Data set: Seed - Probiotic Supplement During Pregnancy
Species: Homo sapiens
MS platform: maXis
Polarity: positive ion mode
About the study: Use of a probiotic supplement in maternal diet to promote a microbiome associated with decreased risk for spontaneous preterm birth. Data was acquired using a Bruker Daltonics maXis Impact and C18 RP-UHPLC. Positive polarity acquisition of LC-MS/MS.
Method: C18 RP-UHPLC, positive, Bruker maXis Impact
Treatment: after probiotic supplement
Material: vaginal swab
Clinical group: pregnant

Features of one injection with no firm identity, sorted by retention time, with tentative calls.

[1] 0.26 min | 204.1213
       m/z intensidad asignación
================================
   70.0657        709   C4H8N+
   72.0778       1195
   84.0784       1014
   85.0270      10000  C4H5O2+
   86.0285        605
   98.9845        535
  116.0696        612 C5H10NO2+
  129.0750       1028
  136.0585       1035
  142.9957        723
  144.0999       2773
  204.1194       1049
What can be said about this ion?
Tentative composition C9H18NO4+. This scan alone may not settle the call. (p = 0.84)

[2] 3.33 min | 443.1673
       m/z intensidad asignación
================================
  159.1136        520
  179.0005        500
  191.0663        513 C9H12NaO3+
  249.1098       1377
  441.2441        754
  443.1641      10000 C22H28NaO8+ (precursor)
Best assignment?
Tentative composition C22H28NaO8+. (p = 0.64)

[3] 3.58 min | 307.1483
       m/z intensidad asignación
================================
   85.0273        524
  137.0433        861  C4H9O5+
  289.1403       1508 C15H22NaO4+
  305.1407        518
  307.1505      10000 C15H24NaO5+ (precursor)
Annotation?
Tentative composition C15H24NaO5+. This scan alone may not settle the call. (p = 0.86)

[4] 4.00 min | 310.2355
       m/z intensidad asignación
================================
  109.0972        634
  123.0782        354
  126.1287        377
  138.1260       2964
  139.1289        305
  150.1269        428 C10H16N+
  156.0109        326
  225.0780        410
  264.1941        657 C16H26NO2+
  264.2304        826 C17H30NO+
  274.2112        568
  282.2032        398
  292.2249      10000 C18H30NO2+
  293.2304       2161
  294.2297        366
  310.2359       8887 C18H32NO3+ (precursor)
Identity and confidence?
Composition C18H32NO3+; not identified further. This scan alone may not settle the call. (p = 0.94)

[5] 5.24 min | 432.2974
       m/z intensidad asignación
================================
  125.0944        811
  136.0608       4255  C5H6N5+
  137.0451      10000 C5H5N4O+
  138.0464        491
  149.0619        457
  432.2976        711 C23H38N5O3+ (precursor)
Best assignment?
Ion C23H38N5O3+, likely [M+H]+ of C23H37N5O3; structure open. This scan alone may not settle the call. (p = 0.86).
Chance of each structure for C23H37N5O3 [M+H]+: 0.12 O=C(O)CCCCCCCCCCCCCCCCC(=O)Nc1ncnc2nc[nH]c12 (in silico); 0.88 not listed
